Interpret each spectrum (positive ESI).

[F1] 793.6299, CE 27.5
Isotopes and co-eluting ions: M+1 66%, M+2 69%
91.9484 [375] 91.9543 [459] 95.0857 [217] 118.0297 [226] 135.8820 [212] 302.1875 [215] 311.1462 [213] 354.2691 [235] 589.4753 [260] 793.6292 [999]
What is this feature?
Composition C49H86NaO6+; not identified further. This ion alone may not settle the call. Retention 18.6 min.

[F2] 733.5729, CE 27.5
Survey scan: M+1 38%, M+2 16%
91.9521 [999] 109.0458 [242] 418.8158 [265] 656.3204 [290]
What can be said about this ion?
Composition C43H82KO6+; not identified further. This ion alone may not settle the call. Some main peaks are unassigned, so the spectrum may be mixed. Retention 18.6 min.

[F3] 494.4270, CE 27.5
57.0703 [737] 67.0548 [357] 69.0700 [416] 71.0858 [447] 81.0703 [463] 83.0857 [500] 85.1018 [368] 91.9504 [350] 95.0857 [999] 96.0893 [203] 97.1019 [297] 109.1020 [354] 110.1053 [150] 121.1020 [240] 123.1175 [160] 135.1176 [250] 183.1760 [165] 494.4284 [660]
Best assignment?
Ion formula probably C31H57O4+. Retention 18.6 min.

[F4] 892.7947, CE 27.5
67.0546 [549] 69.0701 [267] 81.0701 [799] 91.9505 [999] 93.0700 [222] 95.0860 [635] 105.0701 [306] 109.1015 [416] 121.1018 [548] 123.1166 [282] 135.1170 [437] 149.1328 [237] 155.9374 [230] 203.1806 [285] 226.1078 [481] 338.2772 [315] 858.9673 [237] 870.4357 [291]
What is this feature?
Ion formula probably C55H106NO7+. The call may need more than this one scan. (p = 0.62) The spectrum may be mixed. Retention 18.6 min.
Assigned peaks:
- m/z 67.0546 C5H7+
- m/z 69.0701 C5H9+
- m/z 81.0701 C6H9+
- m/z 93.0700 C7H9+
- m/z 95.0860 C7H11+
- m/z 105.0701 C8H9+
- m/z 109.1015 C8H13+
- m/z 121.1018 C9H13+
- m/z 123.1166 C9H15+
- m/z 135.1170 C10H15+
- m/z 149.1328 C11H17+
- m/z 203.1806 C15H23+
- m/z 226.1078 C11H16NO4+

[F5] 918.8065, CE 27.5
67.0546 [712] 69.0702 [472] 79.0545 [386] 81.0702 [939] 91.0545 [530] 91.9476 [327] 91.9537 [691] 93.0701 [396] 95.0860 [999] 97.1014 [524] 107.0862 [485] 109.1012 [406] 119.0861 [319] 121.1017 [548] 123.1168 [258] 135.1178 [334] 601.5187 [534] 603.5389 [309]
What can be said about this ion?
Ion C57H108NO7+, likely [M+NH4]+ of C57H104O7; structure open. A better scan would help confirm this. (p = 0.74) The spectrum may be mixed. Retention 18.6 min.
Assigned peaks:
- m/z 67.0546 C5H7+
- m/z 69.0702 C5H9+
- m/z 79.0545 C6H7+
- m/z 81.0702 C6H9+
- m/z 91.0545 C7H7+
- m/z 93.0701 C7H9+
- m/z 95.0860 C7H11+
- m/z 97.1014 C7H13+
- m/z 107.0862 C8H11+
- m/z 109.1012 C8H13+
- m/z 119.0861 C9H11+
- m/z 121.1017 C9H13+
- m/z 123.1168 C9H15+
- m/z 135.1178 C10H15+
- m/z 601.5187 C39H69O4+
- m/z 603.5389 C39H71O4+

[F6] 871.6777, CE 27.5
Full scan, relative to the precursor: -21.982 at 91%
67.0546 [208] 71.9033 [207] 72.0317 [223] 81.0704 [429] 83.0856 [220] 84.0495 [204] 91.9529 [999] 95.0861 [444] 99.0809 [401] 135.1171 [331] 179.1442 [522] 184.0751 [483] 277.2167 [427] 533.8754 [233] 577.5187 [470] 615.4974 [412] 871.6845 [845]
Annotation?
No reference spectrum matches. No confident formula. Low-mass fragments fit 135.1171 C10H15+, 95.0861 C7H11+, 83.0856 C6H11+, 81.0704 C6H9+, 67.0546 C5H7+. Retention 18.6 min.

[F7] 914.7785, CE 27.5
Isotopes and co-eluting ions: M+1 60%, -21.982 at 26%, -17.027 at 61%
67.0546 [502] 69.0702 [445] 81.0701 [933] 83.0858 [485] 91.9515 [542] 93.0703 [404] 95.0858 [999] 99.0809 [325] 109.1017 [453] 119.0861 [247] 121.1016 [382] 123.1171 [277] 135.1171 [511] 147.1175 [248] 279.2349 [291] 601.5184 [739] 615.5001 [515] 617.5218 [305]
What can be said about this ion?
Composition C57H104NO7+; not identified further. A better scan would help confirm this. (p = 0.94). Retention 18.7 min.
Assigned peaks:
- m/z 67.0546 C5H7+
- m/z 69.0702 C5H9+
- m/z 81.0701 C6H9+
- m/z 83.0858 C6H11+
- m/z 93.0703 C7H9+
- m/z 95.0858 C7H11+
- m/z 99.0809 C6H11O+
- m/z 109.1017 C8H13+
- m/z 119.0861 C9H11+
- m/z 121.1016 C9H13+
- m/z 123.1171 C9H15+
- m/z 135.1171 C10H15+
- m/z 147.1175 C11H15+
- m/z 279.2349 C18H31O2+
- m/z 601.5184 C39H69O4+
- m/z 615.5001 C39H67O5+

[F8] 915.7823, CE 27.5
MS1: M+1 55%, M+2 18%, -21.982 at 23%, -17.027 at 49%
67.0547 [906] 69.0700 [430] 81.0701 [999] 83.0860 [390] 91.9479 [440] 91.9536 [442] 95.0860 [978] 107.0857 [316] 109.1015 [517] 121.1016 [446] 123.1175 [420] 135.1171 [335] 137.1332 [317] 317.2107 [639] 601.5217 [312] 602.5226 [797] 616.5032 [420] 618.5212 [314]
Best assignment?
Ion formula probably C57H104NO7+. Retention 18.7 min.

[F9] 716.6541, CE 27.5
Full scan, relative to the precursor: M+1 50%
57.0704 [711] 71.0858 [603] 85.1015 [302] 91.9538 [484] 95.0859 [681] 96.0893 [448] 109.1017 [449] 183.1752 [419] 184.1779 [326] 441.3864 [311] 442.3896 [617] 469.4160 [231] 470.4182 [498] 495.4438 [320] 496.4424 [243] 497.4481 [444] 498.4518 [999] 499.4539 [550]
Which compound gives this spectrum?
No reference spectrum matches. Tentative formulas, best first: C46H86NO4+, score 0.72. Top candidate: [M+NH4]+ of C46H82O4. If C46H86NO4+: fragment formulas: 499.4539 C34H59O2+, 498.4518 C30H60NO4+, 495.4438 C31H59O4+, 470.4182 C28H56NO4+, 442.3896 C26H52NO4+, 183.1752 C12H23O+, 109.1017 C8H13+, 95.0859 C7H11+, 85.1015 C6H13+, 71.0858 C5H11+, 57.0704 C4H9+. Retention 18.7 min.

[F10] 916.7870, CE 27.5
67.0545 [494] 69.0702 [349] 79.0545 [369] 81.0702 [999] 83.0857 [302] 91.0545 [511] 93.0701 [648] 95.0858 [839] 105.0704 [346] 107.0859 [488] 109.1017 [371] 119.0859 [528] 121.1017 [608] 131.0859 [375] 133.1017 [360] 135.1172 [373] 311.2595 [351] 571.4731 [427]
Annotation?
Ion C57H106NO7+, likely [M+NH4]+ of C57H102O7; structure open. (p = 0.71) The spectrum may be mixed. Retention 18.7 min.
Assigned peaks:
- m/z 67.0545 C5H7+
- m/z 69.0702 C5H9+
- m/z 79.0545 C6H7+
- m/z 81.0702 C6H9+
- m/z 83.0857 C6H11+
- m/z 91.0545 C7H7+
- m/z 93.0701 C7H9+
- m/z 95.0858 C7H11+
- m/z 105.0704 C8H9+
- m/z 107.0859 C8H11+
- m/z 109.1017 C8H13+
- m/z 119.0859 C9H11+
- m/z 121.1017 C9H13+
- m/z 131.0859 C10H11+
- m/z 133.1017 C10H13+
- m/z 135.1172 C10H15+
- m/z 311.2595 C19H35O3+
- m/z 571.4731 C37H63O4+

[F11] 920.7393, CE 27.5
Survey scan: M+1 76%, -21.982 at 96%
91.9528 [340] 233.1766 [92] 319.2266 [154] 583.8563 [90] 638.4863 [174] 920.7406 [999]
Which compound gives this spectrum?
Composition C57H100NaO7+; not identified further. The selected precursor is its M+1 isotope peak. Retention 18.7 min.

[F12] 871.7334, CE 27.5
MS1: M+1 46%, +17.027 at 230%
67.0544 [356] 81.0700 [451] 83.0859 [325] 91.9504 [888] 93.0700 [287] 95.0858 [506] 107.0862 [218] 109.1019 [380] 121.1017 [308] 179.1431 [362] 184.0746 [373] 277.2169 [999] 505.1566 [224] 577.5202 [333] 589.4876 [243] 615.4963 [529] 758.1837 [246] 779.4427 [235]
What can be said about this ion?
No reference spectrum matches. No confident formula. Low-mass fragments fit 121.1017 C9H13+, 109.1019 C8H13+, 107.0862 C8H11+, 95.0858 C7H11+, 93.0700 C7H9+, 83.0859 C6H11+, 81.0700 C6H9+, 67.0544 C5H7+. Retention 18.7 min.

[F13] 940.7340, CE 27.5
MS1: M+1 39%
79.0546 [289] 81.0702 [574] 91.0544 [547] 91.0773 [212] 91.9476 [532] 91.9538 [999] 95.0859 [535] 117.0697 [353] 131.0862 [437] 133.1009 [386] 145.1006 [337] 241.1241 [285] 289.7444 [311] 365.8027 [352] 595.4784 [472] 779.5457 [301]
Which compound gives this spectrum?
Ion formula probably C61H98NO6+. A better scan would help confirm this. (p = 0.79). Retention 18.7 min.
Assigned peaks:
- m/z 79.0546 C6H7+
- m/z 81.0702 C6H9+
- m/z 91.0544 C7H7+
- m/z 95.0859 C7H11+
- m/z 117.0697 C9H9+
- m/z 131.0862 C10H11+
- m/z 133.1009 C10H13+
- m/z 145.1006 C11H13+
- m/z 241.1241 C16H17O2+

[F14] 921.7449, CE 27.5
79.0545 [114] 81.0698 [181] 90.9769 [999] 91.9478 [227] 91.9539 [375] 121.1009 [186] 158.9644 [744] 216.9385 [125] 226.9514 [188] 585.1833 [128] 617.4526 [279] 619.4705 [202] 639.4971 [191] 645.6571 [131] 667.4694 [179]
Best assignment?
Ion formula probably C57H100NaO7+. The selected precursor is its M+2 isotope peak. The spectrum may be mixed. Retention 18.7 min.

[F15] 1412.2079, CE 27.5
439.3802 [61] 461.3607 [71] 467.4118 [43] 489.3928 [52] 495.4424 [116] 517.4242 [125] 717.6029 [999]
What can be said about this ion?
Ion formula probably C86H164NaO12+. Some main peaks are unassigned, so the spectrum may be mixed. Retention 18.7 min.

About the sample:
Instrument: Thermo Q Exactive Orbitrap
This injection: run type: pooled QC; material: Blood (plasma); chromatography: Reversed phase; Thermo Acclaim C30 (150 x 2.1mm,3um)
Project: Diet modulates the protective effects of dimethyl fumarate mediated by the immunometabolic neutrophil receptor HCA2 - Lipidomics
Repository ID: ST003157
